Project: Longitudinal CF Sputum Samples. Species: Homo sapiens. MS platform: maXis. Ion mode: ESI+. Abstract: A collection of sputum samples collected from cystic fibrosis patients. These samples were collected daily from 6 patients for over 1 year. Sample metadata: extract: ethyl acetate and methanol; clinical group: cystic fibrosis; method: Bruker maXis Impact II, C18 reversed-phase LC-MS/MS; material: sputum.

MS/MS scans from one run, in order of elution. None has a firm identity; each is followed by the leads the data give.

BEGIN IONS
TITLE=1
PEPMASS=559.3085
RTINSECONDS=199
84.0421 8
86.0948 4 C5H12N+
101.0698 25 C4H9N2O+
110.0694 5 C5H8N3+
120.0802 7 C8H10N+
131.1166 4 C6H15N2O+
136.0704 3
141.1015 5 C7H13N2O+
156.0986 6
183.1113 8 C9H15N2O2+
183.1454 3
187.1050 4
196.1448 8
197.1283 25 C10H17N2O2+
199.0896 5
200.1409 4 C14H18N+
201.1227 100 C9H17N2O3+
202.1254 11
214.1564 12 C15H20N+
215.1365 6 C10H19N2O3+
216.1412 4
224.1369 5 C11H18N3O2+
226.1566 4 C16H20N+
227.1017 4
229.1186 19
230.1198 7
231.1112 3
242.1461 5
243.1294 5 C6H19N4O6+
246.1418 8 C10H20N3O4+
298.1366 5 C13H20N3O5+
313.1941 9
331.2005 4 C19H27N2O3+
357.1735 19 C15H25N4O6+
383.2226 4
557.3788 5
END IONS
Ion C24H43N6O9+, likely [M+H]+ of C24H42N6O9; structure open.

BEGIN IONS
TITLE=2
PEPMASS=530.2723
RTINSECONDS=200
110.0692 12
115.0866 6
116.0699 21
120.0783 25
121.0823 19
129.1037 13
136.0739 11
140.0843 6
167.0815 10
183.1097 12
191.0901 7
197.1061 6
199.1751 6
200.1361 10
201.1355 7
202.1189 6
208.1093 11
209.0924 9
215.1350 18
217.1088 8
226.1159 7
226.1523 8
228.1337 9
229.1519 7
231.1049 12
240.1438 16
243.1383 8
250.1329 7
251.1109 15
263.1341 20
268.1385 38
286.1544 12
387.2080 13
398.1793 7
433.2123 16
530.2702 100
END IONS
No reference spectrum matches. No confident formula. Low-mass fragments fit 116.0699 C5H10NO2+, 115.0866 C5H11N2O+.

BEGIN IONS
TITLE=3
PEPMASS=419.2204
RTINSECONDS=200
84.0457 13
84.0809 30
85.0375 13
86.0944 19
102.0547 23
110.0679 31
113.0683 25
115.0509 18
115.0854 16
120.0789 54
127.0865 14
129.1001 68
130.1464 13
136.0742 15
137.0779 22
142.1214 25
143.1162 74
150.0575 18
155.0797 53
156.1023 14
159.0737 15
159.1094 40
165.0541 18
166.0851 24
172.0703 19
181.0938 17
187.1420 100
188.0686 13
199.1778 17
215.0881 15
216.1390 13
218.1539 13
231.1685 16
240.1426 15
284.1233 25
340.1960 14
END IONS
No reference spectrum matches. No confident formula. Neutral losses: C8H13NO5 to 216.1390. Low-mass fragments fit 115.0854 C5H11N2O+, 102.0547 C4H8NO2+, 86.0944 C5H12N+, 84.0809 C5H10N+. Possible markers: 86.0944 (leucine or isoleucine immonium), 84.0809 (lysine or pipecolate immonium).

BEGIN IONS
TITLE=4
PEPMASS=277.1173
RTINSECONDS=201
77.0342 2
84.0411 9
84.0628 4
85.0748 2
93.0405 3
93.0703 4 C7H9+
97.0809 2
101.0236 3
103.0527 33 C8H7+
104.0567 2
107.0483 3
108.0531 3
110.0677 6
112.0874 3
115.0856 2
120.0802 100 C8H10N+
120.1173 3
121.0811 18
130.0604 3
130.0935 3
132.0761 2
136.0837 5
138.0536 4
138.9671 2
157.0752 2
159.0880 6
166.0846 3
180.0743 4
183.0381 2
188.0627 2
189.0685 3
197.1048 7 C13H13N2+
207.9754 4
214.1030 4
228.1026 3
235.0876 3
END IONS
Ion C14H17N2O4+, likely [M+H]+ of C14H16N2O4; structure open. Likely class: Carboxylic acids and derivatives.

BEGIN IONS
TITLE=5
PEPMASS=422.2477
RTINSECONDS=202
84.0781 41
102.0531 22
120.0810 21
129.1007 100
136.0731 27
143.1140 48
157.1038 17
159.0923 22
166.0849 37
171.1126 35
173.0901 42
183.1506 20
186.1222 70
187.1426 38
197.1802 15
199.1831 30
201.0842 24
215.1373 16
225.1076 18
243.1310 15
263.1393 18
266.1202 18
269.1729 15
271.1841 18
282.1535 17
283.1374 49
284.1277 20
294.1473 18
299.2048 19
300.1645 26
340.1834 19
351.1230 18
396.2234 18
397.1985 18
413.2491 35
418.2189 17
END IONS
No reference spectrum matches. No confident formula. Low-mass fragments fit 120.0810 C8H10N+, 102.0531 C4H8NO2+. Possible markers: 120.0810 (phenylalanine immonium).

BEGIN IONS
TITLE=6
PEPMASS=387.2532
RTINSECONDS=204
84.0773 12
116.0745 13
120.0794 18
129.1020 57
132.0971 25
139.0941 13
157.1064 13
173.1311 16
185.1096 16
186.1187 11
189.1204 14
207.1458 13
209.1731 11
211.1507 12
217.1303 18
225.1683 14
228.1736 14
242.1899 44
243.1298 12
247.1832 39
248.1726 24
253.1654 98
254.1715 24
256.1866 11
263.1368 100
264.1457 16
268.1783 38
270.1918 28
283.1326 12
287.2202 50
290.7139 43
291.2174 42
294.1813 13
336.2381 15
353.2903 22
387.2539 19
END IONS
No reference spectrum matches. No confident formula.

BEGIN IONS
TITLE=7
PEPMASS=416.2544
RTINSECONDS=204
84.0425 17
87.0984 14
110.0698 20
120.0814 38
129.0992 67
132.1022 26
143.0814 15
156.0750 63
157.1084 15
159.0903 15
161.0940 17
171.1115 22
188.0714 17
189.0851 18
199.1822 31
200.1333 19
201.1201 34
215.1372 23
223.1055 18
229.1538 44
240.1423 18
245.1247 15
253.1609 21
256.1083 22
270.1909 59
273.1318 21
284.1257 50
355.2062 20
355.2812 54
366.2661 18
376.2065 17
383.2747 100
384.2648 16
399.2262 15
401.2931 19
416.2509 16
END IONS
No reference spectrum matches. No confident formula. Neutral losses: NH3 to 399.2262. Low-mass fragments fit 132.1022 C6H14NO2+.

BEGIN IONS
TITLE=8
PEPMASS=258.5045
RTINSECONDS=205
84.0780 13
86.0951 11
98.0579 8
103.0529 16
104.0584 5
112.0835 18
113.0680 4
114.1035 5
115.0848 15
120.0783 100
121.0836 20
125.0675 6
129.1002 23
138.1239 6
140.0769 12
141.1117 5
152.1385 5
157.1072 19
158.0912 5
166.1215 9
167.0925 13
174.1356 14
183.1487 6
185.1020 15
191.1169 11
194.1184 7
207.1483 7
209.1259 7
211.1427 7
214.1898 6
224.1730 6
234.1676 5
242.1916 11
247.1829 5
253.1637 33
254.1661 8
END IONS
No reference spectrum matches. No confident formula.

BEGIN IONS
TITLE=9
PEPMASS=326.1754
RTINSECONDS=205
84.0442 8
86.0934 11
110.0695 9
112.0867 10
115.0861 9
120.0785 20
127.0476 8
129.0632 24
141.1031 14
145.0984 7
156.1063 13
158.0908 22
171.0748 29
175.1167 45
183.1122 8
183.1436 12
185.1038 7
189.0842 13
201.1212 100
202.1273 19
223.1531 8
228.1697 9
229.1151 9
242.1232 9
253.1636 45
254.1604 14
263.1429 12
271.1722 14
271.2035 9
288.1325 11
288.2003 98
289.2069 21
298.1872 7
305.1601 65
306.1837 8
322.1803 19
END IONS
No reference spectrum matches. No confident formula. Low-mass fragments fit 115.0861 C5H11N2O+, 84.0442 C4H6NO+.

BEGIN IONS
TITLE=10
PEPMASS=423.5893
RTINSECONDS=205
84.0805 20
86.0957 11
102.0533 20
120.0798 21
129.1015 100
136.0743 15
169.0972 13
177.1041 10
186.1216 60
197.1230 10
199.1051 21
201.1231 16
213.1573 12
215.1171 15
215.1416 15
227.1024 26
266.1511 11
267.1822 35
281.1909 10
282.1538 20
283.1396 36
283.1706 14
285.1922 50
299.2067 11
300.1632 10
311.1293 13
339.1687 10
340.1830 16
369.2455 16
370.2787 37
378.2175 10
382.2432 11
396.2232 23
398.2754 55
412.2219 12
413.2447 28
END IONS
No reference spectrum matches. No confident formula. Low-mass fragments fit 120.0798 C8H10N+, 102.0533 C4H8NO2+, 86.0957 C5H12N+, 84.0805 C5H10N+. Possible markers: 120.0798 (phenylalanine immonium), 84.0805 (lysine or pipecolate immonium).

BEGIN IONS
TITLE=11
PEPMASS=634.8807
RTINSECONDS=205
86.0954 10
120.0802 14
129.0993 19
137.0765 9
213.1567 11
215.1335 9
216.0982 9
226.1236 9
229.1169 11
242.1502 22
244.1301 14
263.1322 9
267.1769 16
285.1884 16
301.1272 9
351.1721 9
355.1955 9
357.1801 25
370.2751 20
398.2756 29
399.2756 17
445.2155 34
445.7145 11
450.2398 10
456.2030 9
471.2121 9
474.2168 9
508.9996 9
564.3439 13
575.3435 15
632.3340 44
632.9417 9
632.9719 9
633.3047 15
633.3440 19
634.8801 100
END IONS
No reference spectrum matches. No confident formula. Low-mass fragments fit 120.0802 C8H10N+, 86.0954 C5H12N+. Possible markers: 120.0802 (phenylalanine immonium), 86.0954 (leucine or isoleucine immonium).

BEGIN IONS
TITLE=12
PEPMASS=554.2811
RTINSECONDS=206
86.0942 7
98.0593 7 C5H8NO+
110.0693 8 C5H8N3+
116.0685 12
120.0784 17
125.0671 7
129.1067 9
136.0739 7 C8H10NO+
143.0818 14 C6H11N2O2+
143.1135 12
153.0642 7 C7H9N2O2+
161.0902 26 C6H13N2O3+
166.0844 45 C9H12NO2+
167.0906 9
171.0760 19 C7H11N2O3+
173.1270 100 C8H17N2O2+
174.1297 26
189.0868 49 C7H13N2O4+
199.1049 7
201.1212 61 C9H17N2O3+
203.0673 11
223.1492 8
240.1330 8 C11H18N3O3+
249.1247 12 C18H17O+
267.1342 38
270.1448 37
288.1537 24 C12H22N3O5+
297.1525 13
318.1457 33 C9H24N3O9+
319.1422 7 C8H23N4O9+
336.1542 13 C16H22N3O5+
353.1779 8
354.1799 8
355.1625 11
371.1934 11 C21H27N2O4+
518.2624 11
END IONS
Ion C25H40N5O9+, likely [M+H]+ of C25H39N5O9; structure open.
Candidates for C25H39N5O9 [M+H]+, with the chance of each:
CC(C)CC(NC(=O)C(N)CO)C(=O)NC(CO)C(=O)NC(C(=O)NC(Cc1ccccc1)C(=O)O)C(C)O (in silico) (0.07)
CCC(C)C(NC(=O)C(N)CO)C(=O)NC(CO)C(=O)NC(C(=O)NC(Cc1ccccc1)C(=O)O)C(C)O (in silico) (0.04)
none of these (0.89)

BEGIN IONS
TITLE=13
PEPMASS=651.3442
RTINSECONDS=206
86.0935 9
110.0681 4
116.0667 4
155.0850 4 C12H11+
159.0930 5
183.1476 4 C10H19N2O+
187.1025 6
200.1374 5 C9H18N3O2+
215.1404 8 C15H19O+
217.0832 17
225.1239 7
228.1707 4
229.1154 9
229.1523 5
253.1666 7 C17H21N2+
288.2007 21 C12H26N5O3+
289.1981 4
296.1632 4
299.2020 4 C9H27N6O5+
305.1584 6
389.1922 4
392.1791 4 C19H26N3O6+
411.2000 4
424.2018 4
435.2680 63
436.2741 21
437.2770 5
469.2466 5 C19H33N8O6+
475.2835 4
482.2197 5 C21H32N5O8+
486.2612 4
504.2765 21
505.2746 7
550.3270 4
607.3115 4 C27H43N8O8+
651.3449 100 C29H47N8O9+ (precursor)
END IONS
Ion C29H47N8O9+, likely [M+H]+ of C29H46N8O9; structure open. This scan alone may not settle the call.

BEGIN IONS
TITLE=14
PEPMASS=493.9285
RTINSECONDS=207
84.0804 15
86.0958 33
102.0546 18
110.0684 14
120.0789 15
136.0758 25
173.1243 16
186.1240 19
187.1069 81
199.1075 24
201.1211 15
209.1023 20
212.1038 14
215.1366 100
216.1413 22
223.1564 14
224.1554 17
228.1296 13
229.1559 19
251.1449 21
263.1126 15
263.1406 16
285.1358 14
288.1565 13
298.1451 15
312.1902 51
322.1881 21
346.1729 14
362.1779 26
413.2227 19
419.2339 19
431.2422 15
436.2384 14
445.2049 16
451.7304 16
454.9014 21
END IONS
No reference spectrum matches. No confident formula. Low-mass fragments fit 136.0758 C8H10NO+, 102.0546 C4H8NO2+, 86.0958 C5H12N+, 84.0804 C5H10N+. Possible markers: 136.0758 (tyrosine immonium), 86.0958 (leucine or isoleucine immonium), 84.0804 (lysine or pipecolate immonium).

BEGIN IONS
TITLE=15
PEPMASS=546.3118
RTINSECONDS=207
86.0938 21
102.0535 13 C4H8NO2+
110.0709 7 C5H8N3+
120.0804 16 C8H10N+
129.0638 7
129.0984 17
132.1012 14 C6H14NO2+
136.0746 21 C8H10NO+
143.1137 7
145.0954 100 C6H13N2O2+
146.0993 11
155.0785 12
159.0876 13
166.0865 7 C9H12NO2+
173.0913 86 C7H13N2O3+
174.0908 9 C11H12NO+
187.1438 7 C9H19N2O2+
197.0900 9 C9H13N2O3+
197.1272 13 C10H17N2O2+
198.1269 7 C14H16N+
201.0824 22
201.1228 29 C9H17N2O3+
211.1453 6 C16H19+
215.1407 35 C15H19O+
217.0838 14 C13H13O3+
225.1213 16 C11H17N2O3+
229.1409 8 C12H21O4+
243.1310 12 C11H19N2O4+
245.1896 7 C17H25O+
246.1820 12
281.1514 7 C19H21O2+
302.1330 91 C12H20N3O6+
303.1386 7
331.1254 18 C12H19N4O7+
387.2211 8 C17H31N4O6+
415.2162 9
END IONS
Tentative composition C24H44N5O9+.

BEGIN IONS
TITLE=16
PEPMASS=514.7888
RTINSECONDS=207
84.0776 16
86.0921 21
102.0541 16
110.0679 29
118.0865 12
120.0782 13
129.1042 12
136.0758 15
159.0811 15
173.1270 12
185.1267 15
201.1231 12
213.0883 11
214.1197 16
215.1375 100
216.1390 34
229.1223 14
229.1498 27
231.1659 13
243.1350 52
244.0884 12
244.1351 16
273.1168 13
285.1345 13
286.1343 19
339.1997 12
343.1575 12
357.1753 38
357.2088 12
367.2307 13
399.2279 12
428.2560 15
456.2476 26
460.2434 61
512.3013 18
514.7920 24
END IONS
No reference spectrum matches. No confident formula. Low-mass fragments fit 136.0758 C8H10NO+, 118.0865 C5H12NO2+, 102.0541 C4H8NO2+. Possible markers: 136.0758 (tyrosine immonium).
